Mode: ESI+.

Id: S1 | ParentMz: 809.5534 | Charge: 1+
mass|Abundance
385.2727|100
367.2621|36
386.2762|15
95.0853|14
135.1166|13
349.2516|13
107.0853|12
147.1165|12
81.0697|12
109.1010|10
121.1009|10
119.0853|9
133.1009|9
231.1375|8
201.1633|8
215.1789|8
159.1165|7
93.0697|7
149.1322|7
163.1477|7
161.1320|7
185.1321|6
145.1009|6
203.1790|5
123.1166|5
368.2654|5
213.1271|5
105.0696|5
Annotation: By mass alone: 163.1477 C12H19+, 161.1320 C12H17+, 159.1165 C12H15+, 149.1322 C11H17+, 147.1165 C11H15+, 145.1009 C11H13+, 135.1166 C10H15+, 133.1009 C10H13+, 123.1166 C9H15+, 119.0853 C9H11+, 109.1010 C8H13+, 107.0853 C8H11+, 105.0696 C8H9+, 95.0853 C7H11+, 93.0697 C7H9+, 81.0697 C6H9+. tR 8.9 min.

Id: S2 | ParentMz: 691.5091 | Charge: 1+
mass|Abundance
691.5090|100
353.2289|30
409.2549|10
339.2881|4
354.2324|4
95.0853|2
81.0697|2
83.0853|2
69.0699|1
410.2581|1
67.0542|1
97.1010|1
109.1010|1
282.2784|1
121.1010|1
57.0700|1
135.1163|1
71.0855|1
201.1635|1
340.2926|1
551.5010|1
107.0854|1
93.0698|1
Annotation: By mass alone: 95.0853 C7H11+, 83.0853 C6H11+, 81.0697 C6H9+. tR 9.0 min.

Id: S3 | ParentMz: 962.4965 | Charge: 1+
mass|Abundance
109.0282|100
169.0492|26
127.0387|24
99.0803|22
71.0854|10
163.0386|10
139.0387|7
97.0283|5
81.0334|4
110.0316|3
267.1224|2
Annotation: Best ion formula, uncertain: C46H76NO20+. tR 8.9 min.
Peaks: 71.0854: C5H11+; 81.0334: C5H5O+; 97.0283: C5H5O2+; 99.0803: C6H11O+; 109.0282: C6H5O2+; 127.0387: C6H7O3+; 139.0387: C7H7O3+; 163.0386: C9H7O3+; 169.0492: C8H9O4+

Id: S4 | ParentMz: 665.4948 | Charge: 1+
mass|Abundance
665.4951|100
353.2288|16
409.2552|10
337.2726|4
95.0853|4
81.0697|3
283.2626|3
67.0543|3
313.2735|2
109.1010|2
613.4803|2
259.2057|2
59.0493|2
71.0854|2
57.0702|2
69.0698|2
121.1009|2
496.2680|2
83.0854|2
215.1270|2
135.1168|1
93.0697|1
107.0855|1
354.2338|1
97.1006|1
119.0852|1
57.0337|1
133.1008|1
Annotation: Best ion formula, uncertain: C37H70NaO8+. tR 8.9 min.
Peaks: 57.0337: C3H5O+; 57.0702: C4H9+; 59.0493: C3H7O+; 67.0543: C5H7+; 69.0698: C5H9+; 71.0854: C5H11+; 81.0697: C6H9+; 83.0854: C6H11+; 93.0697: C7H9+; 95.0853: C7H11+; 97.1006: C7H13+; 107.0855: C8H11+; 109.1010: C8H13+; 119.0852: C9H11+; 133.1008: C10H13+; 135.1168: C10H15+; 215.1270: C11H19O4+; 259.2057: C18H27O+; 283.2626: C18H35O2+; 313.2735: C19H37O3+; 337.2726: C21H37O3+; 353.2288: C18H34NaO5+; 409.2552: C21H38NaO6+; 665.4951: C37H70NaO8+ precursor

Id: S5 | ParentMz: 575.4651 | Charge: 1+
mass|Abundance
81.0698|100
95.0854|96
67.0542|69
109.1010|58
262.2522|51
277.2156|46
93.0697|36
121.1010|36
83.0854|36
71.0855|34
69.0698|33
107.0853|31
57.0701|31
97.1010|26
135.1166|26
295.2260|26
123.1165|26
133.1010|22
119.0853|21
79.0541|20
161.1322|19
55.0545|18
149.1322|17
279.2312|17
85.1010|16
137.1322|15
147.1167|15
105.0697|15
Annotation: Best ion formula, uncertain: C36H63O5+. tR 8.9 min.
Peaks: 55.0545: C4H7+; 57.0701: C4H9+; 67.0542: C5H7+; 69.0698: C5H9+; 71.0855: C5H11+; 79.0541: C6H7+; 81.0698: C6H9+; 83.0854: C6H11+; 85.1010: C6H13+; 93.0697: C7H9+; 95.0854: C7H11+; 97.1010: C7H13+; 105.0697: C8H9+; 107.0853: C8H11+; 109.1010: C8H13+; 119.0853: C9H11+; 123.1165: C9H15+; 133.1010: C10H13+; 135.1166: C10H15+; 137.1322: C10H17+; 147.1167: C11H15+; 149.1322: C11H17+; 161.1322: C12H17+; 277.2156: C18H29O2+; 279.2312: C18H31O2+; 295.2260: C18H31O3+

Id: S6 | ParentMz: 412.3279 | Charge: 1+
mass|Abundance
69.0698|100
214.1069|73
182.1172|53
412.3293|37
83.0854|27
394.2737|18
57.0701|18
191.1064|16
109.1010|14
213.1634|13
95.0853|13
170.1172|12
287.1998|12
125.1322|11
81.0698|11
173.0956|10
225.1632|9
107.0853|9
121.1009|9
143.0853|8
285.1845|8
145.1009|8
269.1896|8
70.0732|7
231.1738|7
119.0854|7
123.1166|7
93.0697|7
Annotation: By mass alone: 170.1172 C9H16NO2+, 145.1009 C11H13+, 143.0853 C11H11+, 125.1322 C9H17+, 123.1166 C9H15+, 119.0854 C9H11+, 109.1010 C8H13+, 107.0853 C8H11+, 95.0853 C7H11+, 93.0697 C7H9+, 83.0854 C6H11+, 81.0698 C6H9+, 69.0698 C5H9+, 57.0701 C4H9+. tR 9.0 min.

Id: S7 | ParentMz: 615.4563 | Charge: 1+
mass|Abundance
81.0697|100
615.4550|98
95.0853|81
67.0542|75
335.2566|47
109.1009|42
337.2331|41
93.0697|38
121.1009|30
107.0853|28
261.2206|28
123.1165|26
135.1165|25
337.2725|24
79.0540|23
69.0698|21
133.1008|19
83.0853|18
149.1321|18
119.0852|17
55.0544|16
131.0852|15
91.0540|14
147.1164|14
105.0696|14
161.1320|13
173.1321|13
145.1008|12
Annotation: Likely formula C36H64O6 ([M+Na]+, ion C36H64NaO6+). This scan alone may not settle the call. tR 8.9 min.
Peaks: 55.0544: C4H7+; 67.0542: C5H7+; 69.0698: C5H9+; 79.0540: C6H7+; 81.0697: C6H9+; 83.0853: C6H11+; 91.0540: C7H7+; 93.0697: C7H9+; 95.0853: C7H11+; 105.0696: C8H9+; 107.0853: C8H11+; 109.1009: C8H13+; 119.0852: C9H11+; 123.1165: C9H15+; 131.0852: C10H11+; 133.1008: C10H13+; 135.1165: C10H15+; 145.1008: C11H13+; 147.1164: C11H15+; 149.1321: C11H17+; 161.1320: C12H17+; 173.1321: C13H17+; 261.2206: C18H29O+; 335.2566: C21H35O3+; 337.2331: C18H34NaO4+; 337.2725: C21H37O3+; 615.4550: C36H64NaO6+ precursor

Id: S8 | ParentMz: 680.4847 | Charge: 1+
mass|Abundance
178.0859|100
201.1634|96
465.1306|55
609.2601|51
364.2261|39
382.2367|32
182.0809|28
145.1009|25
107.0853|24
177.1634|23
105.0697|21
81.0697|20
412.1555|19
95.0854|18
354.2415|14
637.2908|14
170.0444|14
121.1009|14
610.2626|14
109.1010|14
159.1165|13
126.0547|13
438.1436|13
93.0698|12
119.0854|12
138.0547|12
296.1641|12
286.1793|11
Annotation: By mass alone: 170.0444 C7H8NO4+, 159.1165 C12H15+, 145.1009 C11H13+, 138.0547 C7H8NO2+, 126.0547 C6H8NO2+, 119.0854 C9H11+, 109.1010 C8H13+, 107.0853 C8H11+, 105.0697 C8H9+, 95.0854 C7H11+, 93.0698 C7H9+, 81.0697 C6H9+. tR 9.0 min.

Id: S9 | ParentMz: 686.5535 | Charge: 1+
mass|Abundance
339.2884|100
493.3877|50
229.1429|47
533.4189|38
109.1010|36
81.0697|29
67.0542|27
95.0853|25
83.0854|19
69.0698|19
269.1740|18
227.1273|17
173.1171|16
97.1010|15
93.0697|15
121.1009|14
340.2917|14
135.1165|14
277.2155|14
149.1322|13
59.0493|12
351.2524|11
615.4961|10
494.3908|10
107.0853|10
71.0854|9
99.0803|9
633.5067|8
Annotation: Best ion formula, uncertain: C39H76NO8+. tR 9.0 min.
Peaks: 59.0493: C3H7O+; 67.0542: C5H7+; 69.0698: C5H9+; 71.0854: C5H11+; 81.0697: C6H9+; 83.0854: C6H11+; 93.0697: C7H9+; 95.0853: C7H11+; 97.1010: C7H13+; 99.0803: C6H11O+; 107.0853: C8H11+; 109.1010: C8H13+; 135.1165: C10H15+; 149.1322: C11H17+; 173.1171: C9H17O3+; 227.1273: C12H19O4+; 229.1429: C12H21O4+; 269.1740: C15H25O4+; 277.2155: C18H29O2+; 339.2884: C21H39O3+; 351.2524: C21H35O4+; 615.4961: C39H67O5+ loss of H9NO3; 633.5067: C39H69O6+ loss of 2 H2O + NH3

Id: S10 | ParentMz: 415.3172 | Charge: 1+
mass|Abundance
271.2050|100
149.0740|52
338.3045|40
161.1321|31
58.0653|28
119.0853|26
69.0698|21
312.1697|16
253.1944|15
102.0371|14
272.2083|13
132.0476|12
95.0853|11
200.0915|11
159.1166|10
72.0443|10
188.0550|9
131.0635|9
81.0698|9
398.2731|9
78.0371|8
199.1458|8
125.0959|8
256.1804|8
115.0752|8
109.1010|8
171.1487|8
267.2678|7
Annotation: By mass alone: 171.1487 C9H19N2O+, 161.1321 C12H17+, 159.1166 C12H15+, 125.0959 C8H13O+, 119.0853 C9H11+, 115.0752 C6H11O2+, 109.1010 C8H13+, 95.0853 C7H11+, 81.0698 C6H9+, 72.0443 C3H6NO+, 69.0698 C5H9+, 58.0653 C3H8N+. tR 8.8 min.

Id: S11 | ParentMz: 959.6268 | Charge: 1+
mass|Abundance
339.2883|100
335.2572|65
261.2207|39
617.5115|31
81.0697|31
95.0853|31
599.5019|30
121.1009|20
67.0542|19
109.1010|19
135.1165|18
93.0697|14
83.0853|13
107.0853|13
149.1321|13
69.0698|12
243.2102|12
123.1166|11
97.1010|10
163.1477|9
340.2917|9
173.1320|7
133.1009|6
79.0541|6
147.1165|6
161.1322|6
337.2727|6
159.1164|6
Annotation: By mass alone: 173.1320 C13H17+, 163.1477 C12H19+, 161.1322 C12H17+, 159.1164 C12H15+, 149.1321 C11H17+, 147.1165 C11H15+, 135.1165 C10H15+, 133.1009 C10H13+, 123.1166 C9H15+, 109.1010 C8H13+, 107.0853 C8H11+, 97.1010 C7H13+, 95.0853 C7H11+, 93.0697 C7H9+, 83.0853 C6H11+, 81.0697 C6H9+, 79.0541 C6H7+, 69.0698 C5H9+, 67.0542 C5H7+. tR 8.9 min.

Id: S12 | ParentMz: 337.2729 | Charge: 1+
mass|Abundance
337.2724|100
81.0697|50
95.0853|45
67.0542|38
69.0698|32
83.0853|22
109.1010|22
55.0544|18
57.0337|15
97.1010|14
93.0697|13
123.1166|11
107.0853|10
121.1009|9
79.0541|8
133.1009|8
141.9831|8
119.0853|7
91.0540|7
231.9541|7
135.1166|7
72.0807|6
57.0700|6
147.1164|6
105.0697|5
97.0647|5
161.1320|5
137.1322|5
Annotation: Probably MG 18:2, C21H38O4, as [M+H-H2O]+. tR 9.0 min.
Peaks: 55.0544: C4H7+; 57.0337: C3H5O+; 57.0700: C4H9+; 67.0542: C5H7+; 69.0698: C5H9+; 79.0541: C6H7+; 81.0697: C6H9+; 83.0853: C6H11+; 91.0540: C7H7+; 93.0697: C7H9+; 95.0853: C7H11+; 97.0647: C6H9O+; 97.1010: C7H13+; 105.0697: C8H9+; 107.0853: C8H11+; 109.1010: C8H13+; 119.0853: C9H11+; 123.1166: C9H15+; 133.1009: C10H13+; 135.1166: C10H15+; 137.1322: C10H17+; 147.1164: C11H15+; 161.1320: C12H17+; 337.2724: C21H37O3+ precursor

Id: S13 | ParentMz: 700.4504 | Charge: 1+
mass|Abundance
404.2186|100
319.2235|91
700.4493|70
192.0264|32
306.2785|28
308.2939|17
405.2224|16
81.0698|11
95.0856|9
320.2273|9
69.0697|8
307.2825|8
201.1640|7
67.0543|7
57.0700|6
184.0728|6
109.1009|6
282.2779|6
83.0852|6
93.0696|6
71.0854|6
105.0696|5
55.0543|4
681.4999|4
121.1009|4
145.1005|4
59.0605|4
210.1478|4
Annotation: Best ion formula, uncertain: C37H63N3NaO8+. This ion alone may not settle the call. tR 8.8 min.
Peaks: 55.0543: C4H7+; 57.0700: C4H9+; 59.0605: C2H7N2+; 67.0543: C5H7+; 69.0697: C5H9+; 71.0854: C5H11+; 81.0698: C6H9+; 83.0852: C6H11+; 93.0696: C7H9+; 95.0856: C7H11+; 105.0696: C8H9+; 109.1009: C8H13+; 145.1005: C11H13+; 184.0728: C10H11NNaO+; 192.0264: C7H7NNaO4+; 201.1640: C15H21+; 282.2779: C18H36NO+; 306.2785: C20H36NO+; 308.2939: C20H38NO+; 319.2235: C18H32NaO3+; 404.2186: C23H32O6+•; 700.4493: C37H63N3NaO8+ precursor

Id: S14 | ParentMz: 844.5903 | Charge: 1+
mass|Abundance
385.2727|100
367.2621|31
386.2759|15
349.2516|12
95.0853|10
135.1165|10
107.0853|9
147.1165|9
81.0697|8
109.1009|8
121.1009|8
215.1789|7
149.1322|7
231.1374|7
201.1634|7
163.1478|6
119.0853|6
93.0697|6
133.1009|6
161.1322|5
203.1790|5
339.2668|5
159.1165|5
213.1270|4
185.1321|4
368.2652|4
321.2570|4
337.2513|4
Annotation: Best ion formula, uncertain: C46H89KNNaO6P+. This ion alone may not settle the call. tR 8.9 min.
Peaks: 81.0697: C6H9+; 93.0697: C7H9+; 95.0853: C7H11+; 107.0853: C8H11+; 109.1009: C8H13+; 119.0853: C9H11+; 133.1009: C10H13+; 135.1165: C10H15+; 147.1165: C11H15+; 149.1322: C11H17+; 159.1165: C12H15+; 161.1322: C12H17+; 163.1478: C12H19+; 185.1321: C14H17+; 201.1634: C15H21+; 203.1790: C15H23+; 213.1270: C15H17O+; 215.1789: C16H23+; 231.1374: C15H19O2+; 321.2570: C24H33+; 337.2513: C24H33O+; 339.2668: C24H35O+; 349.2516: C25H33O+; 367.2621: C25H35O2+; 385.2727: C25H37O3+

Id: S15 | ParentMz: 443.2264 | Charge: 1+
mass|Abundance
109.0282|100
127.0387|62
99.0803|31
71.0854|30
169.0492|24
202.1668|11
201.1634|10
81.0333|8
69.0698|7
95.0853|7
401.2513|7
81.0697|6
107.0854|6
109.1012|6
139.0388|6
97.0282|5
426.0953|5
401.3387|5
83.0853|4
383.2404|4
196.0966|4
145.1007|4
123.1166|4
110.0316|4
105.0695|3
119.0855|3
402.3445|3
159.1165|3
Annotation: Best ion formula, uncertain: C22H35O9+. tR 9.0 min.
Peaks: 69.0698: C5H9+; 71.0854: C5H11+; 81.0333: C5H5O+; 81.0697: C6H9+; 83.0853: C6H11+; 95.0853: C7H11+; 97.0282: C5H5O2+; 99.0803: C6H11O+; 107.0854: C8H11+; 109.0282: C6H5O2+; 109.1012: C8H13+; 127.0387: C6H7O3+; 139.0388: C7H7O3+; 145.1007: C11H13+; 169.0492: C8H9O4+; 201.1634: C15H21+

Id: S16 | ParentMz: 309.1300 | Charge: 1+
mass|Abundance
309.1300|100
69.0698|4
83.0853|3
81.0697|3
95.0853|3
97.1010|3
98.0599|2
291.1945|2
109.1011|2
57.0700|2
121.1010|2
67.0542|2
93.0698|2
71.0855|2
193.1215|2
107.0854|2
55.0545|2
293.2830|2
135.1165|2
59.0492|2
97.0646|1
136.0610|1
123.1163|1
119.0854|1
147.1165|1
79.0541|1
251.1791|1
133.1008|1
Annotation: Likely formula C14H22O6 ([M+Na]+, ion C14H22NaO6+). tR 8.9 min.
Peaks: 55.0545: C4H7+; 57.0700: C4H9+; 59.0492: C3H7O+; 67.0542: C5H7+; 69.0698: C5H9+; 71.0855: C5H11+; 79.0541: C6H7+; 81.0697: C6H9+; 83.0853: C6H11+; 93.0698: C7H9+; 95.0853: C7H11+; 97.0646: C6H9O+; 97.1010: C7H13+; 107.0854: C8H11+; 109.1011: C8H13+; 119.0854: C9H11+; 123.1163: C9H15+; 133.1008: C10H13+; 135.1165: C10H15+; 147.1165: C11H15+; 193.1215: C12H17O2+; 309.1300: C14H22NaO6+ precursor

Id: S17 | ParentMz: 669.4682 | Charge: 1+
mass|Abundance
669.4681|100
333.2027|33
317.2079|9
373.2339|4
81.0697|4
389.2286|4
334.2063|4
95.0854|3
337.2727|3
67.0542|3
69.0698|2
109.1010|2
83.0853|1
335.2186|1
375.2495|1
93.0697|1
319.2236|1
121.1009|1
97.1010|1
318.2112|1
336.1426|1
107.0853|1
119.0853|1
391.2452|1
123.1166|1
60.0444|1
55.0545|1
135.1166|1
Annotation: Best ion formula, uncertain: C39H66NaO7+. tR 9.0 min.
Peaks: 67.0542: C5H7+; 69.0698: C5H9+; 81.0697: C6H9+; 83.0853: C6H11+; 95.0854: C7H11+; 109.1010: C8H13+; 317.2079: C18H30NaO3+; 333.2027: C18H30NaO4+; 335.2186: C18H32NaO4+; 337.2727: C21H37O3+; 373.2339: C21H34NaO4+; 389.2286: C21H34NaO5+; 669.4681: C39H66NaO7+ precursor

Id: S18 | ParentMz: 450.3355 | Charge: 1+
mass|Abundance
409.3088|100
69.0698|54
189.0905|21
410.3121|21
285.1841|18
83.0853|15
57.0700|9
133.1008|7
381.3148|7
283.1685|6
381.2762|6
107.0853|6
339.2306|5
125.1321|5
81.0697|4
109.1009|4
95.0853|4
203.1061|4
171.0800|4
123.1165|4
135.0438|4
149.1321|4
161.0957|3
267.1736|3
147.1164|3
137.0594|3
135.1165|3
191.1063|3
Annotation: Best ion formula, uncertain: C30H44NO2+. This ion alone may not settle the call. tR 9.0 min.
Peaks: 57.0700: C4H9+; 69.0698: C5H9+; 81.0697: C6H9+; 83.0853: C6H11+; 95.0853: C7H11+; 107.0853: C8H11+; 109.1009: C8H13+; 125.1321: C9H17+; 133.1008: C10H13+; 189.0905: C12H13O2+; 203.1061: C13H15O2+; 283.1685: C19H23O2+; 285.1841: C19H25O2+; 339.2306: C23H31O2+; 381.3148: C27H41O+ loss of C3H3NO; 409.3088: C28H41O2+ loss of C2H3N

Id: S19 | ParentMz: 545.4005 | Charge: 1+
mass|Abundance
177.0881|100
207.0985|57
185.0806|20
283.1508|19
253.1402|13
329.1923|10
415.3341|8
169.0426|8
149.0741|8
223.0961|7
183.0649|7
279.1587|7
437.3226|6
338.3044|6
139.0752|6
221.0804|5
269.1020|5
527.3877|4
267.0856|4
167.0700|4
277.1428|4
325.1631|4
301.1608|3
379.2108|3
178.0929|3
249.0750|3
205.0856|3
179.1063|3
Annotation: By mass alone: 139.0752 C8H11O2+. tR 8.9 min.

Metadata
Organism: Alternaria
MS platform: Q Exactive
Material: fungal culture extract
Time: 3 weeks
Method: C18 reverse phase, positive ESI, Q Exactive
Extract: ethyl acetate
Study: Chemical and Genetic Fungal Diversity
